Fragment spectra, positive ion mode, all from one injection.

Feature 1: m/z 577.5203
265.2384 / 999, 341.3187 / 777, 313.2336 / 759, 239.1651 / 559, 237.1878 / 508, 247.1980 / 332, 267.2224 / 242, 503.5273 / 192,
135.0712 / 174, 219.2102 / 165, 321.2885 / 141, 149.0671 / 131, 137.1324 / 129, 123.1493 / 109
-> Tentative composition C37H69O4+. A better scan would help confirm this. Some main peaks are unassigned, so the spectrum may be mixed. Elutes at 1048 s.

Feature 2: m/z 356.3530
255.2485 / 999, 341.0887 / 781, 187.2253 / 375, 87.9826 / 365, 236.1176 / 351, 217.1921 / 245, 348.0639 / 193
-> The ion is C22H46NO2+. Some main peaks are unassigned, so the spectrum may be mixed. Elutes at 1048 s.

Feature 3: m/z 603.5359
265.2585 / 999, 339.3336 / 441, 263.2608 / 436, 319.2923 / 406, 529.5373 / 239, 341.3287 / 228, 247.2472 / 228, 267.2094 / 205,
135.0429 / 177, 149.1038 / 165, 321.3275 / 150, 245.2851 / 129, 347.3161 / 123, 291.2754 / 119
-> Tentative composition C39H71O4+. Some main peaks are unassigned, so the spectrum may be mixed. Elutes at 1052 s.

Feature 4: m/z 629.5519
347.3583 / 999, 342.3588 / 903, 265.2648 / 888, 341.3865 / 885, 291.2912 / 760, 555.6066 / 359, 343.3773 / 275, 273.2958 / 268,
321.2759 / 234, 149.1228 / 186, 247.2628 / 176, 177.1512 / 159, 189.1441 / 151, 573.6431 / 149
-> The ion is C41H73O4+. A better scan would help confirm this. Some main peaks are unassigned, so the spectrum may be mixed. Elutes at 1055 s.

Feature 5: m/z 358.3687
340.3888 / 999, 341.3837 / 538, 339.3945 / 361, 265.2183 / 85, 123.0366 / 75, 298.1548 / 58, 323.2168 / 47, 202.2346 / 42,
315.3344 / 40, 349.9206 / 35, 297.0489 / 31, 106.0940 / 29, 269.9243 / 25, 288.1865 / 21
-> Tentative composition C22H48NO2+. Some main peaks are unassigned, so the spectrum may be mixed. Elutes at 1061 s.

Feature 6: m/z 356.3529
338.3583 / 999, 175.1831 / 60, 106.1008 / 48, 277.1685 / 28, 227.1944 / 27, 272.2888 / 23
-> The ion is C22H46NO2+. Some main peaks are unassigned, so the spectrum may be mixed. Elutes at 1064 s.

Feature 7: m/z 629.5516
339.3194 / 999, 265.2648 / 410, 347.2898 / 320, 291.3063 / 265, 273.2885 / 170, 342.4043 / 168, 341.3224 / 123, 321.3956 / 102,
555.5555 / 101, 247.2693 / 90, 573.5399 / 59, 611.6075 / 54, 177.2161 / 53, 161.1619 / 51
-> The ion is C41H73O4+. A better scan would help confirm this. Some main peaks are unassigned, so the spectrum may be mixed. Elutes at 1066 s.

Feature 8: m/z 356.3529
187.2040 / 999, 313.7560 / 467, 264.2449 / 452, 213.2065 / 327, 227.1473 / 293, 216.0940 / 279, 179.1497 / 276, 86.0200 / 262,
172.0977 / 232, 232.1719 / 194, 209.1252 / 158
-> Tentative composition C22H46NO2+. Some main peaks are unassigned, so the spectrum may be mixed. Elutes at 1073 s.

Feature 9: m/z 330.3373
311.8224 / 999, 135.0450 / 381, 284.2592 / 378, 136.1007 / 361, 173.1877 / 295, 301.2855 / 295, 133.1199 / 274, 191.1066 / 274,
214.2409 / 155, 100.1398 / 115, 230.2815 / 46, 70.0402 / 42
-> Tentative composition C20H44NO2+. Some main peaks are unassigned, so the spectrum may be mixed. Elutes at 1074 s.

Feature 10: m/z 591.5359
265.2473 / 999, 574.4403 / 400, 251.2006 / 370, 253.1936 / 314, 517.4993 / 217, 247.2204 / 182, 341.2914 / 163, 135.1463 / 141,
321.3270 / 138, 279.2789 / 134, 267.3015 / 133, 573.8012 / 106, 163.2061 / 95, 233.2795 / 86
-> Fragment formulas: 517.4993 C35H65O2+, 251.2006 C16H27O2+. Tentative composition C38H71O4+. Some main peaks are unassigned, so the spectrum may be mixed. Elutes at 1080 s.

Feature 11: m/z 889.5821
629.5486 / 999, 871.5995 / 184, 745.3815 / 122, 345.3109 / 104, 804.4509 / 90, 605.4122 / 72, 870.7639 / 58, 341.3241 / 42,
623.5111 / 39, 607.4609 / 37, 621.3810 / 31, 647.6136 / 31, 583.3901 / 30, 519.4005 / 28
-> Tentative composition C47H86O13P+. Elutes at 1083 s.

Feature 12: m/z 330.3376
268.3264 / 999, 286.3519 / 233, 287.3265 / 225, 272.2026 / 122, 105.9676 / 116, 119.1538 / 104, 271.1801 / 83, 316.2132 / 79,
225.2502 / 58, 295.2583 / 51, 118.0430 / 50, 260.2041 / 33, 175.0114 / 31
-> Tentative composition C20H44NO2+. Some main peaks are unassigned, so the spectrum may be mixed. Elutes at 1085 s.

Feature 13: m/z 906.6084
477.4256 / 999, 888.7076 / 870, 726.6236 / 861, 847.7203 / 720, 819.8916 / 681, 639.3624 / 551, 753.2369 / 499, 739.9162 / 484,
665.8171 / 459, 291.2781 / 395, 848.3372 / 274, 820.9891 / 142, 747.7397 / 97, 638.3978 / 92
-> Tentative composition C47H89NO13P+. Some main peaks are unassigned, so the spectrum may be mixed. Elutes at 1086 s.

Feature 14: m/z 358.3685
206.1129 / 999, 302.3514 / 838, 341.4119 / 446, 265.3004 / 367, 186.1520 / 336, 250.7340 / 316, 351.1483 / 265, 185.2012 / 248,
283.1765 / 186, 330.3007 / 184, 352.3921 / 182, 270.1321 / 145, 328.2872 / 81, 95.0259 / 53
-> Tentative composition C22H48NO2+. Elutes at 1088 s.

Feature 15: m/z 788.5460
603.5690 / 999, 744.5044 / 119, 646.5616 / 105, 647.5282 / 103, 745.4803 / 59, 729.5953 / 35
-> The ion is C42H79NO10P+. A better scan would help confirm this. Elutes at 1089 s.

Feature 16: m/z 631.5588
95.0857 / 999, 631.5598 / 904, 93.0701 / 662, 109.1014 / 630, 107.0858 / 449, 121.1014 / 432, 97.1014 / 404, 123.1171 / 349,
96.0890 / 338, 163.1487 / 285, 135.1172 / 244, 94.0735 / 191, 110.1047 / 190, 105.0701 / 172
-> By mass alone: 121.1014 C9H13+, 109.1014 C8H13+, 107.0858 C8H11+, 95.0857 C7H11+, 93.0701 C7H9+. Elutes at 1090 s.

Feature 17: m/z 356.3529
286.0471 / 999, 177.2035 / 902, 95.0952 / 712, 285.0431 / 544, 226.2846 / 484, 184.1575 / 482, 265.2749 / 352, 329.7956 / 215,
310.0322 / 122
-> The ion is C22H46NO2+. Elutes at 1091 s.

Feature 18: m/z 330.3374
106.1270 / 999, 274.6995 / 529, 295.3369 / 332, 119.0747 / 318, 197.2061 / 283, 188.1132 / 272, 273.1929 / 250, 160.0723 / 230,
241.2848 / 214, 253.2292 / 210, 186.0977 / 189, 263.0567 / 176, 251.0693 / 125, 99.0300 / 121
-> Tentative composition C20H44NO2+. Some main peaks are unassigned, so the spectrum may be mixed. Elutes at 1094 s.

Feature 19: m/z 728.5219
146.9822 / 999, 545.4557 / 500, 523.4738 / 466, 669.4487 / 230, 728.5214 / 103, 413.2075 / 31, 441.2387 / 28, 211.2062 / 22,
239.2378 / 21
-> Ion C38H76NNaO8P+, likely [M+Na]+ of C38H76NO8P; structure open. Class: Glycerophospholipids. (p = 0.90). Elutes at 1098 s.

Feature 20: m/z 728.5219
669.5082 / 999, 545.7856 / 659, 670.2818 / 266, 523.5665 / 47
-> Ion C38H76NNaO8P+, likely [M+Na]+ of C38H76NO8P; structure open. Class: Glycerophospholipids. A better scan would help confirm this. (p = 0.84). Elutes at 1098 s.

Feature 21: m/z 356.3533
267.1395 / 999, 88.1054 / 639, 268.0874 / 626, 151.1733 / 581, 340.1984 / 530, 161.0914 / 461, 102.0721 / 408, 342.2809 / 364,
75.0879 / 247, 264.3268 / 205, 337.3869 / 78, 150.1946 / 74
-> Tentative composition C22H46NO2+. Some main peaks are unassigned, so the spectrum may be mixed. Elutes at 1101 s.

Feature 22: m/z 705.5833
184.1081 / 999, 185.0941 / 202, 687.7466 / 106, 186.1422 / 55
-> Tentative composition C47H77O4+. A better scan would help confirm this. Elutes at 1104 s.

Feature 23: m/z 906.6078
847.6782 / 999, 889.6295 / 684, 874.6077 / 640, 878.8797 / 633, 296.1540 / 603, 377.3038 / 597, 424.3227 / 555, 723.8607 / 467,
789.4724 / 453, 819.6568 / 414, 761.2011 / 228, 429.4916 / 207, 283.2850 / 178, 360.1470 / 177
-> Tentative composition C47H89NO13P+. Another ion of the same compound would help confirm this. Elutes at 1126 s.

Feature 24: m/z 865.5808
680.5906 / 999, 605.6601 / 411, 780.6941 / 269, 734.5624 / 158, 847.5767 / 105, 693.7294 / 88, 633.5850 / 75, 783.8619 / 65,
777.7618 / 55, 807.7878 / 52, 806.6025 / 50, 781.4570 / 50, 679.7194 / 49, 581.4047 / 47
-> A weak lead: PI 36:1, C45H85O13P, [M+H]+. Another ion of the same compound would help confirm this. (p = 0.70). Elutes at 1132 s.

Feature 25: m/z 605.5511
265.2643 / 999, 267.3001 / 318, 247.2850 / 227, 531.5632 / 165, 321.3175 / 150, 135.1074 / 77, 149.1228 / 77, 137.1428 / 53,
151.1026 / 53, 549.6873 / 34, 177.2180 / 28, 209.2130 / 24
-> The ion is C39H73O4+. A better scan would help confirm this. Some main peaks are unassigned, so the spectrum may be mixed. Elutes at 1134 s.

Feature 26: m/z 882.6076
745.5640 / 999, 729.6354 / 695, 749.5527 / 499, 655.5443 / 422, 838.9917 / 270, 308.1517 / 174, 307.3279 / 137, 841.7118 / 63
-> Tentative composition C45H89NO13P+. Another ion of the same compound would help confirm this. Elutes at 1138 s.

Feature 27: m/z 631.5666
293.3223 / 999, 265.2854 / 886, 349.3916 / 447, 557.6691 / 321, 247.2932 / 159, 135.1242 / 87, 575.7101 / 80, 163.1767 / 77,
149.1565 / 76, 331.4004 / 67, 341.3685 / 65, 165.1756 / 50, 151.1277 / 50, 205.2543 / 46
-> Tentative composition C41H75O4+. Some main peaks are unassigned, so the spectrum may be mixed. Elutes at 1139 s.

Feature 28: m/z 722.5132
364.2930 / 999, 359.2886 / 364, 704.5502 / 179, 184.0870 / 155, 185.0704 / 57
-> Tentative composition C41H73NO7P+. A better scan would help confirm this. Some main peaks are unassigned, so the spectrum may be mixed. Elutes at 1140 s.

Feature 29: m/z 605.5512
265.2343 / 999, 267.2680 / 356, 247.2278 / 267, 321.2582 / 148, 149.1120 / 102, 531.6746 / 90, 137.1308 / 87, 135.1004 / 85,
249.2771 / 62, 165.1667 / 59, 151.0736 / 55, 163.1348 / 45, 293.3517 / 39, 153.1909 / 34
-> Tentative composition C39H73O4+. A better scan would help confirm this. Some main peaks are unassigned, so the spectrum may be mixed. Elutes at 1143 s.

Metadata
Source: Homo sapiens
Acquired on: LTQ Orbitrap Velos
Preparation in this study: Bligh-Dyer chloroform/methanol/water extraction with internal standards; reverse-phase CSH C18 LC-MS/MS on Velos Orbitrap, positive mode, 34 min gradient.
Treatment: viral protein orf9b plasmid
Strain: HEK293T
Time: 48 h
Material: cells
Project: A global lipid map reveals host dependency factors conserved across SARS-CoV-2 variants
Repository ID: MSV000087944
